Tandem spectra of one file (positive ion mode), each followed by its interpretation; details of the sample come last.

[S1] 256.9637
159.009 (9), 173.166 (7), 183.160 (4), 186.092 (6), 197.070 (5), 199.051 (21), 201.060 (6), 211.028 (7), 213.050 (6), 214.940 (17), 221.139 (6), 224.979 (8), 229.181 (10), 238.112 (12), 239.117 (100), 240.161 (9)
Reads as inorganic or metal-containing ion. This scan alone may not settle the call. Estimated probability 0.78. Observed at 190 s.

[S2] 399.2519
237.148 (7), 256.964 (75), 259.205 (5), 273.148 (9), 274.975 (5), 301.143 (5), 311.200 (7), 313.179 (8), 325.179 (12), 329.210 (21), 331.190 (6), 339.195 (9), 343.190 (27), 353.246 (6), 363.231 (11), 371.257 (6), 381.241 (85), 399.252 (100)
Losses from the precursor: H2O to 381.241, 2 H2O to 363.231, C4H8 to 343.190. Main product ions: 381.241 C25H33O3+, 363.231 C25H31O2+, 343.190 C21H27O4+, 339.195 C22H27O3+, 329.210 C21H29O3+, 325.179 C21H25O3+. Ion C25H35O4+, likely [M+H]+ of C25H34O4; structure open. Estimated probability 0.75. Observed at 217 s.
Chance of each structure for C25H34O4 [M+H]+: 0.14 C=C(C)C1CC23C(=O)C(C(=O)C(C)C)=C(O)C(CC=C(C)C)(CC2C1(C)C)C3=O | 0.05 CC(C)=CCC1(CC=C(C)C)C(=O)C(C(=O)C(C)C)=C(O)C2=C1OC(C)(C)C=C2 | 0.81 none of these

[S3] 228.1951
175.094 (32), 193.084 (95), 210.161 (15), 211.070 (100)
Composition C13H26NO2+; not identified further. Some main peaks are unassigned, so the spectrum may be mixed. Observed at 196 s.

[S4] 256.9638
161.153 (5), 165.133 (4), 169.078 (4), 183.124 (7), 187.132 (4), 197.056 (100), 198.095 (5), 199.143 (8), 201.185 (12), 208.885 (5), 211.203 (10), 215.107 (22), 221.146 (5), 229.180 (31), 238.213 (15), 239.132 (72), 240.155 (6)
Reads as inorganic or metal-containing ion. This scan alone may not settle the call. Estimated probability 0.78. Observed at 215 s.

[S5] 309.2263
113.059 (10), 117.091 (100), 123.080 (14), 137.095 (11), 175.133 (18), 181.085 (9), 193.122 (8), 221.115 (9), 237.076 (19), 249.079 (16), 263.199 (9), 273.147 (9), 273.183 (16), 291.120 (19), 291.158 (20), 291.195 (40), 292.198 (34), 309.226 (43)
Peaks explained: 193.122 C12H17O2+, 175.133 C9H19O3+, 137.095 C9H13O+, 123.080 C8H11O+, 117.091 C6H13O2+, 113.059 C6H9O2+. Tentatively PPG (5), CC(O)COC(C)COC(C)COC(C)COC(C)CO or a related isomer (C15H32O6, [M+H]+). Observed at 184 s.

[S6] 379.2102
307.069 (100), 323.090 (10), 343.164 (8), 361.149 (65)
Composition C21H31O6+; not identified further. This scan alone may not settle the call. Some main peaks are unassigned, so the spectrum may be mixed. Observed at 220 s.

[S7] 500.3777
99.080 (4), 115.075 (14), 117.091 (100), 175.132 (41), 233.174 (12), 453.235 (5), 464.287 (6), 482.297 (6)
Peaks explained: 233.174 C12H25O4+, 175.132 C9H19O3+, 117.091 C6H13O2+, 115.075 C6H11O2+, 99.080 C6H11O+. Likely PPG (8), CC(O)COC(C)COC(C)COC(C)COC(C)COC(C)COC(C)COC(C)CO (C24H50O9, [M+NH4]+). Estimated probability 0.87. Observed at 214 s.
Chance of each structure for C24H50O9 [M+NH4]+: 0.87 PPG (8), CC(O)COC(C)COC(C)COC(C)COC(C)COC(C)COC(C)COC(C)CO | 0.13 none of these

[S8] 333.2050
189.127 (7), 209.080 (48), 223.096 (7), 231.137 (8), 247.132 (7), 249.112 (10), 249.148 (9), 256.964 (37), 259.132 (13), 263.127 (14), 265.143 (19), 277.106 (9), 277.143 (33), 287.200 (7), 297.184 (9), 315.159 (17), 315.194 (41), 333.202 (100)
Losses from the precursor: H2O to 315.194, 2 H2O to 297.184, C4H8 to 277.143, C5H8 to 265.143. Formula: undetermined. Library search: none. Observed at 192 s.

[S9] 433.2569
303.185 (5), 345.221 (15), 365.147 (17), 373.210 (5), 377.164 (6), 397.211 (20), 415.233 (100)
Composition C25H37O6+; not identified further. This scan alone may not settle the call. Some main peaks are unassigned, so the spectrum may be mixed. Observed at 219 s.

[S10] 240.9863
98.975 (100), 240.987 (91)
Reads as inorganic or metal-containing ion. Estimated probability 0.80. Observed at 190 s.

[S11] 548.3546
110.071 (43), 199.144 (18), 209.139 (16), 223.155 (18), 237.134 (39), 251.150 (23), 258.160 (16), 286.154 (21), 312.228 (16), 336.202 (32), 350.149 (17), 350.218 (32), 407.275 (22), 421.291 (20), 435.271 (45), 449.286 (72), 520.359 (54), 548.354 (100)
Losses from the precursor: CO to 520.359. Fragment formulas: 520.359 C26H46N7O4+, 449.286 C22H37N6O4+, 435.271 C21H35N6O4+, 110.071 C5H8N3+. Ion C27H46N7O5+, likely [M+H]+ of C27H45N7O5; structure open. Estimated probability 0.80. Observed at 213 s.

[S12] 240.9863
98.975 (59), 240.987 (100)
Reads as inorganic or metal-containing ion. Estimated probability 0.80. Observed at 204 s.

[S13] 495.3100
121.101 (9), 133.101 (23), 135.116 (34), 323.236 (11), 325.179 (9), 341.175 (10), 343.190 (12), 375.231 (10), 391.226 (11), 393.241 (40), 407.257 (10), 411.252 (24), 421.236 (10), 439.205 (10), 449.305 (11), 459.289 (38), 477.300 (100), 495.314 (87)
Losses from the precursor: H2O to 477.300, 2 H2O to 459.289, CH2O2 to 449.305. Candidate ion formulas, none certain: C31H43O5+, score 0.86. Under C31H43O5+: peaks explained: 477.300 C31H41O4+, 393.241 C26H33O3+. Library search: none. Observed at 188 s.

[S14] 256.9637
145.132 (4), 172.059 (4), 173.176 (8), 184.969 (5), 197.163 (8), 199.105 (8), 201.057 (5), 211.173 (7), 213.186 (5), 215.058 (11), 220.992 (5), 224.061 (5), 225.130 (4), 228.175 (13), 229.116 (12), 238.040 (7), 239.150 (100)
Reads as inorganic or metal-containing ion. This scan alone may not settle the call. Estimated probability 0.78. Observed at 206 s.

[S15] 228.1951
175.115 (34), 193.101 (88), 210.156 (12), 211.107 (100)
Composition C13H26NO2+; not identified further. This scan alone may not settle the call. Some main peaks are unassigned, so the spectrum may be mixed. Observed at 215 s.

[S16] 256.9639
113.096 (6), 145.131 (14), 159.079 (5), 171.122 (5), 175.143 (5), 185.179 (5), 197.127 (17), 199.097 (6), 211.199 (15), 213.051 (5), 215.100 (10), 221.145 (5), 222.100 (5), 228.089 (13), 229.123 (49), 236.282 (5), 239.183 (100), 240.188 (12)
Reads as inorganic or metal-containing ion. This scan alone may not settle the call. Estimated probability 0.78. Observed at 198 s.

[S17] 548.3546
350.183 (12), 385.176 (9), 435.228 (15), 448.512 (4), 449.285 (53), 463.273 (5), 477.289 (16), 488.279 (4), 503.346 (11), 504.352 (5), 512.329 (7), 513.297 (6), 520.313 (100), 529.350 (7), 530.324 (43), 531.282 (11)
Best ion formula, uncertain: C27H46N7O5+. This scan alone may not settle the call. Observed at 213 s.

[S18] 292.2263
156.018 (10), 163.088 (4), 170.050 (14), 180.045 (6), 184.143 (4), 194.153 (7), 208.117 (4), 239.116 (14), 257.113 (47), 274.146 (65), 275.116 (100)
Composition C18H30NO2+; not identified further. This scan alone may not settle the call. Some main peaks are unassigned, so the spectrum may be mixed. Observed at 213 s.

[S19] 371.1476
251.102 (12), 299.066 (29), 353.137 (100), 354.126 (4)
Losses from the precursor: H2O to 353.137. Ion C21H23O6+, likely [M+H]+ of C21H22O6; structure open. This scan alone may not settle the call. Estimated probability 0.92. Observed at 219 s.

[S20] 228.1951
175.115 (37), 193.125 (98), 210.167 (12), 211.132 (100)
Composition C13H26NO2+; not identified further. This scan alone may not settle the call. Some main peaks are unassigned, so the spectrum may be mixed. Observed at 207 s.

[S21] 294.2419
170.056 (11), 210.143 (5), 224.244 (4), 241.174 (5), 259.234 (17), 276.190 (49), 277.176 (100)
Composition C18H32NO2+; not identified further. This scan alone may not settle the call. Some main peaks are unassigned, so the spectrum may be mixed. Observed at 217 s.

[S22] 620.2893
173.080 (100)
Best ion formula, uncertain: C28H46NO14+. This scan alone may not settle the call. Estimated probability 0.69. Observed at 185 s.

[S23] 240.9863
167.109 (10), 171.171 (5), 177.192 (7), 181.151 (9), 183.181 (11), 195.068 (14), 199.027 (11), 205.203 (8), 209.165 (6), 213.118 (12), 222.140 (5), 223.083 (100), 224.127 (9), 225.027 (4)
Reads as inorganic or metal-containing ion. This scan alone may not settle the call. Estimated probability 0.78. Observed at 190 s.

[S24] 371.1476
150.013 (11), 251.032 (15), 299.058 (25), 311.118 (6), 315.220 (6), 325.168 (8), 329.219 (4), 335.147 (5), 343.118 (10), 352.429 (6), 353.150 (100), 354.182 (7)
Losses from the precursor: C2H4 to 343.118. Composition C21H23O6+; not identified further. This scan alone may not settle the call. Some main peaks are unassigned, so the spectrum may be mixed. Observed at 209 s.

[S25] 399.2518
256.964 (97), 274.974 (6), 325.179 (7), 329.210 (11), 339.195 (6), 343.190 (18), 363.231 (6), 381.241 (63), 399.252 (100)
Losses from the precursor: H2O to 381.241, C4H8 to 343.190. Ion C25H35O4+, likely [M+H]+ of C25H34O4; structure open. Observed at 197 s.

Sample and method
Source given for the study: soil microbial community
Instrument: LTQ Orbitrap Velos Pro
Preparation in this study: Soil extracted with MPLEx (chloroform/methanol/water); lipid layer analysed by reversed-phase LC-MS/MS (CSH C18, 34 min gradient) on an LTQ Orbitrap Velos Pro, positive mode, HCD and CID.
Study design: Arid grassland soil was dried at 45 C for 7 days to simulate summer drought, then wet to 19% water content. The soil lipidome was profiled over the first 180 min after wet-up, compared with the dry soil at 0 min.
Sample: time: 20 min after wet-up; method: LC-MS/MS positive mode, reversed-phase lipidomics; material: arid grassland soil; treatment: rewetting with water to 19% gravimetric water
Study: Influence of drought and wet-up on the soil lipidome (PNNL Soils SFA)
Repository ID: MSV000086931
